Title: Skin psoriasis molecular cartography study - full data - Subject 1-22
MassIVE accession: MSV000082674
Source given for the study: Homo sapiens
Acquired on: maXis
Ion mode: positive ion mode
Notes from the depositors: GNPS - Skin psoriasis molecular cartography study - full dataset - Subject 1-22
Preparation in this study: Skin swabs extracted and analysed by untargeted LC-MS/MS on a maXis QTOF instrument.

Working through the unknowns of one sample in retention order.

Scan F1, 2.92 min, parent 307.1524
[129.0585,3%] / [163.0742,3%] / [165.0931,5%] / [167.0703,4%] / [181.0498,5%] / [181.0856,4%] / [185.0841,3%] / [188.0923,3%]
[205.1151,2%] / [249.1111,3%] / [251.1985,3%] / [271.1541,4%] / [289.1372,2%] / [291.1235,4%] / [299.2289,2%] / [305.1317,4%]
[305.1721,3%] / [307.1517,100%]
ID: Tentative composition C15H24NaO5+. A better scan would help confirm this.

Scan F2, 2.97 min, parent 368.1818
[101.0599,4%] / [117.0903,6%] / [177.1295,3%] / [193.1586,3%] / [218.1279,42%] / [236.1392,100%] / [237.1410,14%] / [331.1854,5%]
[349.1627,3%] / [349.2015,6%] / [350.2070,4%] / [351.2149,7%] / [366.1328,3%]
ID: C17H26N3O6+; most likely C17H25N3O6 as [M+H]+. No structure assigned. Likely class: Pyrimidine nucleosides. Confidence 0.88.
Annotated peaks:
101.0599: C5H9O2+
117.0903: C6H13O2+
218.1279: C12H16N3O+
236.1392: C12H18N3O2+
Structure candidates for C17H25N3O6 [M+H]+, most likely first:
CCCCCC(O)c1cnc2ccn(C3OC(CO)C(O)C3O)c(=O)n12 (in silico) (0.15)
none of these (0.85)

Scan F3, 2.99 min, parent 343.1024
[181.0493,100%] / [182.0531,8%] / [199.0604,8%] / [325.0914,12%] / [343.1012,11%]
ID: Tentatively COc1cc(C(=O)OCC2OC(O)C(O)C(O)C2O)cc(OC)c1O or a related isomer (C15H20O10, [M+H-H2O]+). Likely class: Tannins. Confidence 0.57.
Annotated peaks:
181.0493: C9H9O4+
199.0604: C9H11O5+
325.0914: C15H17O8+ (H2O lost)
343.1012: precursor
Structure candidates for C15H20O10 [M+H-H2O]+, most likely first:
COc1cc(C(=O)OCC2OC(O)C(O)C(O)C2O)cc(OC)c1O (0.57)
Benzoic acid + 1O, 2MeO, O-Hex, COc1cc(C(=O)OC2OC(CO)C(O)C(O)C2O)cc(OC)c1O (0.05)
none of these (0.38)

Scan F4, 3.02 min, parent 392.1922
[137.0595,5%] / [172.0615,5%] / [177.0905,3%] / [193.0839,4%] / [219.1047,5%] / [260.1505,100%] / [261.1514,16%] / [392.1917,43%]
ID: Probably not a sample metabolite as such: magnesium adduct ion, MgC16H33N2O5Cl+. Confidence 0.54.

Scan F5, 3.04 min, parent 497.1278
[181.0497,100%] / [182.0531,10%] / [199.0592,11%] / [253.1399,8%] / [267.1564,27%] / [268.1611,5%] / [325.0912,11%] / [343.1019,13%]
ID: C22H25O13+; most likely C22H24O13 as [M+H]+. No structure assigned. Likely class: Tannins. Confidence 0.99.
Annotated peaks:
181.0497: C9H9O4+
199.0592: C9H11O5+
325.0912: C15H17O8+
343.1019: C15H19O9+
Structure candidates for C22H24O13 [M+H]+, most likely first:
COc1cc(C(=O)OCC2OC(Oc3ccc(O)c(C(=O)O)c3)C(O)C(O)C2O)cc(OC)c1O (0.24)
none of these (0.76)

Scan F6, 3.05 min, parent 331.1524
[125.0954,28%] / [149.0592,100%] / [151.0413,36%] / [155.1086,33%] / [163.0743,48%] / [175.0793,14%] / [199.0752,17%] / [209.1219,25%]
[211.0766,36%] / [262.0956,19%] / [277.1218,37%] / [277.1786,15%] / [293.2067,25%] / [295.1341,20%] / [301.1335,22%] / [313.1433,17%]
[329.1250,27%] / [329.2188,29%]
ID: Tentative composition C19H23O5+. Confidence 0.63.
Annotated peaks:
125.0954: C8H13O+
149.0592: C9H9O2+
163.0743: C10H11O2+
199.0752: C13H11O2+
211.0766: C14H11O2+
277.1218: C19H17O2+ (3 H2O lost)
295.1341: C19H19O3+ (2 H2O lost)
313.1433: C19H21O4+ (H2O lost)

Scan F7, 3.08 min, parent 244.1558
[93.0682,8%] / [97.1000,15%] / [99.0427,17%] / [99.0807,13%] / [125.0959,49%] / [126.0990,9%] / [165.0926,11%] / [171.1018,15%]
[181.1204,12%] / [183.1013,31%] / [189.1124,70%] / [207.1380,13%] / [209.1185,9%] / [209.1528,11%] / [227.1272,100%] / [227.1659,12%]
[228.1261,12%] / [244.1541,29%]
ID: By mass alone: 97.1000 C7H13+. Formula candidates: C12H22NO4+ 0.48. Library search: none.

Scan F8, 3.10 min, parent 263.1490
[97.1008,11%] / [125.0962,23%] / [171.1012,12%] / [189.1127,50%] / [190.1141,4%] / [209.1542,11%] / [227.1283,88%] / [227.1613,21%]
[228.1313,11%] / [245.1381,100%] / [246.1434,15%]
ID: A weak lead: MG 9:1;O2, C12H22O6, [M+H]+. Confidence 0.51.
Annotated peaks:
97.1008: C7H13+
125.0962: C8H13O+
171.1012: C9H15O3+ (C3H8O3 lost)
189.1127: C9H17O4+ (C3H6O2 lost)
227.1283: C12H19O4+ (2 H2O lost)
245.1381: C12H21O5+ (H2O lost)

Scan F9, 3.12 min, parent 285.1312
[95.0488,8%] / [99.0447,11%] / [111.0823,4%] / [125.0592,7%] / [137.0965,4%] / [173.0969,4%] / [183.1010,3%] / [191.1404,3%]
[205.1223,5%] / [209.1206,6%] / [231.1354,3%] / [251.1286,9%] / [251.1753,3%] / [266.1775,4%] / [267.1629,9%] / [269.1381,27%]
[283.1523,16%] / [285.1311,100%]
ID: Tentative composition C12H22NaO6+. Another ion of the same compound would help confirm this.

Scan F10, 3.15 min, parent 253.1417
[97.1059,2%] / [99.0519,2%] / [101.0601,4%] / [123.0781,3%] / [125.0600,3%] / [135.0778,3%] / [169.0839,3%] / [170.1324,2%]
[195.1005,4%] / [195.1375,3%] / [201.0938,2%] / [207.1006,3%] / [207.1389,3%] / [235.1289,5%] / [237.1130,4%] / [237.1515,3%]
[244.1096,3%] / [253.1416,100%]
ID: Tentative composition C12H22NaO4+. A better scan would help confirm this.

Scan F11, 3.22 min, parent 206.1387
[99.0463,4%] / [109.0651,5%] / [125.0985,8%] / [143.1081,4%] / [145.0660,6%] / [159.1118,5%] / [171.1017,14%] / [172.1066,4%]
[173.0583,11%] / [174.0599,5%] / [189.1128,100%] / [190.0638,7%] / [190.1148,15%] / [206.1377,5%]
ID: [M+NH4]+ of C9H16O4; best candidate, uncertain: Azelaic acid, O=C(O)CCCCCCCC(=O)O. A better scan would help confirm this. Confidence 0.61.
Annotated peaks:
109.0651: C7H9O+ (C2H11NO3 lost)
171.1017: C9H15O3+ (H2O + NH3 lost)
189.1128: C9H17O4+ (NH3 lost)
206.1377: precursor
Structure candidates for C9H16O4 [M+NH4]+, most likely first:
Azelaic acid, O=C(O)CCCCCCCC(=O)O (0.61)
Nonate, CCCCCC(CC(=O)O)C(=O)O (0.03)
none of these (0.36)

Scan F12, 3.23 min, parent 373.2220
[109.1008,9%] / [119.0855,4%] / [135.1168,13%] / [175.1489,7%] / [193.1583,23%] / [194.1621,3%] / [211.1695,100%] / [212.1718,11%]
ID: Tentatively CC1=C(CCC(C)OC2OC(CO)C(O)C(O)C2O)C(C)(C)CC(=O)C1 or a related isomer (C19H32O7, [M+H]+). Likely class: Fatty Acyls. Confidence 0.56.
Annotated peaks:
109.1008: C8H13+
135.1168: C10H15+
175.1489: C13H19+
193.1583: C13H21O+
211.1695: C13H23O2+
Structure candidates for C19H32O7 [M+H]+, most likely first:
CC1=C(CCC(C)OC2OC(CO)C(O)C(O)C2O)C(C)(C)CC(=O)C1 (0.56)
none of these (0.44)

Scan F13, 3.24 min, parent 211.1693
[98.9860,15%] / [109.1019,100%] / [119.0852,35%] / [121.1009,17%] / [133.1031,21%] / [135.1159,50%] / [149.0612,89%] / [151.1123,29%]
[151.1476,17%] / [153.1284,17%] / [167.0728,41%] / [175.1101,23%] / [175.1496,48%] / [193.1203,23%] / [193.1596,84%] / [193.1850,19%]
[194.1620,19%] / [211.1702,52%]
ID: The ion is C13H23O2+. A better scan would help confirm this.

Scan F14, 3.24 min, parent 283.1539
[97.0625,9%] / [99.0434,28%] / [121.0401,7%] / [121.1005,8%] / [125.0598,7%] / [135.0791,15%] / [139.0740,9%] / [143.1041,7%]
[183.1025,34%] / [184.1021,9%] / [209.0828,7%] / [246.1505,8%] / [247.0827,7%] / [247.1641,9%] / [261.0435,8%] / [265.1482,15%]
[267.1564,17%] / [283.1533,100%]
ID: C15H23O5+; most likely C15H22O5 as [M+H]+. No structure assigned.

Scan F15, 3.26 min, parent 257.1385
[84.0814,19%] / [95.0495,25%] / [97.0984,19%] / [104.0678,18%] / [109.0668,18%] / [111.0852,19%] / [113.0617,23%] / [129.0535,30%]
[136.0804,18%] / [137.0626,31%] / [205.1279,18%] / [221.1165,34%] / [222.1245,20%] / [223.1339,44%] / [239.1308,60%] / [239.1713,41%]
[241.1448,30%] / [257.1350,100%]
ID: Neutral losses: 2 H2O to 221.1165. By mass alone: 84.0814 C5H10N+. Commonly read as 84.0814 (lysine or pipecolate immonium), though other structures fit. No confident formula. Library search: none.

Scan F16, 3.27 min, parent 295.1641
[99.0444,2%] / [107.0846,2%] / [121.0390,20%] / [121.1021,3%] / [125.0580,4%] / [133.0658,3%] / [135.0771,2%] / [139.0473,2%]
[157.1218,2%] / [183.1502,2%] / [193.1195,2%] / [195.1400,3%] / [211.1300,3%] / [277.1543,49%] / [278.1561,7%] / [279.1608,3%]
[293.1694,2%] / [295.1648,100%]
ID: Tentative composition C15H23N2O4+. A better scan would help confirm this. Confidence 0.71.
Annotated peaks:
99.0444: C5H7O2+
107.0846: C8H11+
121.0390: C6H5N2O+
121.1021: C9H13+
133.0658: C9H9O+
135.0771: C4H11N2O3+
157.1218: C9H17O2+
183.1502: C10H19N2O+
193.1195: C7H17N2O4+
277.1543: C15H21N2O3+ (H2O lost)
295.1648: precursor

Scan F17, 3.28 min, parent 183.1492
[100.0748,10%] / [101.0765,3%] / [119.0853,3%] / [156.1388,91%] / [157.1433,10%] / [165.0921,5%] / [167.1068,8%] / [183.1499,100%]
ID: The ion is C10H19N2O+. A better scan would help confirm this. Confidence 0.95.
Annotated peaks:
100.0748: C5H10NO+ (C5H9N lost)
156.1388: C9H18NO+ (HCN lost)
183.1499: precursor

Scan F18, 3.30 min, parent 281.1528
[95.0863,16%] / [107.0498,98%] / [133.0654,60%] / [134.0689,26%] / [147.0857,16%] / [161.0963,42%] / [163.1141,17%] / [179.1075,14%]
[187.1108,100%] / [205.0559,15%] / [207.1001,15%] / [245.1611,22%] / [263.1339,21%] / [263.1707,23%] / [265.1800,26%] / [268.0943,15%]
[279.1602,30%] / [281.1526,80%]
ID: C19H21O2+; most likely C19H20O2 as [M+H]+. No structure assigned.

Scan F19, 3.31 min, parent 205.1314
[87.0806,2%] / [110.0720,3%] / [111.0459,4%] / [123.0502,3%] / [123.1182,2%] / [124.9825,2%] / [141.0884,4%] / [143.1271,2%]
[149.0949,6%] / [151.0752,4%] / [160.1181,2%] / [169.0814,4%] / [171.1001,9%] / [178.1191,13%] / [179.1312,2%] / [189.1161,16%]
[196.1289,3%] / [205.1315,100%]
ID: Tentative composition C10H18N2NaO+. A better scan would help confirm this.

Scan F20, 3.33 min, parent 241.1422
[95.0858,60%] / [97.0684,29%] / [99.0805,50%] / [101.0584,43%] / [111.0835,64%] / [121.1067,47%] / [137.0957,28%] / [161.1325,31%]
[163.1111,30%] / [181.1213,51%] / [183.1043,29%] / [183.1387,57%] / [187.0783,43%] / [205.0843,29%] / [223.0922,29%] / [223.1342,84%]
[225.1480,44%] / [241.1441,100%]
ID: Tentative composition C13H21O4+.

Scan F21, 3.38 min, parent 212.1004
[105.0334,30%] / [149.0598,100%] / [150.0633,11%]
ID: [M+H]+ of C11H14O4, probably 2-(2-Hydroxyethoxy)ethyl benzoate, O=C(OCCOCCO)c1ccccc1. Likely class: Benzene and substituted derivatives. What was isolated is the M+1 isotope of that ion. Confidence 0.76.

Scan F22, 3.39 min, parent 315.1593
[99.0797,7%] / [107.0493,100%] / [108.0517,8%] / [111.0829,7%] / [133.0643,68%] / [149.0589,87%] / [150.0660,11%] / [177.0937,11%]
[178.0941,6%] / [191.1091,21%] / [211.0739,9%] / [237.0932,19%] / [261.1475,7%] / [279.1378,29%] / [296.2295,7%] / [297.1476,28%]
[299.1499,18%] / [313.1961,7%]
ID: [M+H]+ of C19H22O4; probably Platyphyllonol, O=C(CCc1ccc(O)cc1)CC(O)CCc1ccc(O)cc1 or a near isomer. Likely class: Diarylheptanoids. Confidence 0.77.
Annotated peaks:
99.0797: C6H11O+
107.0493: C7H7O+
133.0643: C9H9O+
149.0589: C9H9O2+
211.0739: C14H11O2+
261.1475: C16H21O3+ (C3H2O lost)
279.1378: C19H19O2+ (2 H2O lost)
297.1476: C19H21O3+ (H2O lost)
Structure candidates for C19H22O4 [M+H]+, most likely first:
Platyphyllonol, O=C(CCc1ccc(O)cc1)CC(O)CCc1ccc(O)cc1 (0.34)
none of these (0.66)

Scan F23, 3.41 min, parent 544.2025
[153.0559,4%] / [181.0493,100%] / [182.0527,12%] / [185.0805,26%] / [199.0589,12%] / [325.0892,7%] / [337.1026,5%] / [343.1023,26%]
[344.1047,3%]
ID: Tentatively COc1cc(C(=O)OCC2OC(Oc3cc(OC)c(OC)c(OC)c3)C(O)C(O)C2O)cc(OC)c1O or a related isomer (C24H30O13, [M+NH4]+). Likely class: Tannins. Confidence 0.53.
Annotated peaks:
181.0493: C9H9O4+
185.0805: C9H13O4+
199.0589: C9H11O5+
325.0892: C15H17O8+
343.1023: C15H19O9+
Structure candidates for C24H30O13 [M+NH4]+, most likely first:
COc1cc(C(=O)OCC2OC(Oc3cc(OC)c(OC)c(OC)c3)C(O)C(O)C2O)cc(OC)c1O (0.38)
none of these (0.62)

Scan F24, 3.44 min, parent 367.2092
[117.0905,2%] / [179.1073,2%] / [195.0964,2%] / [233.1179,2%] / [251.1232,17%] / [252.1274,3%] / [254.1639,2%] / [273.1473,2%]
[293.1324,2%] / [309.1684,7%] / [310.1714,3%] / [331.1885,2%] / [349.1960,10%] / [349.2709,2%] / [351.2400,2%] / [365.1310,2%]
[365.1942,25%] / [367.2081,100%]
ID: Tentative composition C18H32NaO6+.

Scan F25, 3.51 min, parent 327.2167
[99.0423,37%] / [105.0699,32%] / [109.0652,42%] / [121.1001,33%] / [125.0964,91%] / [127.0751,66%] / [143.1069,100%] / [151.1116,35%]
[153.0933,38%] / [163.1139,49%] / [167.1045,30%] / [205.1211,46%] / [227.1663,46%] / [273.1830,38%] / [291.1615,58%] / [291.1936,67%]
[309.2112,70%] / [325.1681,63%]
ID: Tentative composition C18H31O5+.
